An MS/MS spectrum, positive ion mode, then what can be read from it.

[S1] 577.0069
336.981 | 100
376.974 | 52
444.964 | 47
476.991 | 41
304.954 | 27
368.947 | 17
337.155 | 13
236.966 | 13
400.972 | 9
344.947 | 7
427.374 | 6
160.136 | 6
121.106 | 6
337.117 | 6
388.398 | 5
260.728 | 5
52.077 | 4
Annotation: Likely inorganic or metal-containing ion. Estimated probability 0.80. tR 2.7 min.

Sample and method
Organism: Siderasis fuscata
Mass spectrometer: Orbitrap Fusion
Sample: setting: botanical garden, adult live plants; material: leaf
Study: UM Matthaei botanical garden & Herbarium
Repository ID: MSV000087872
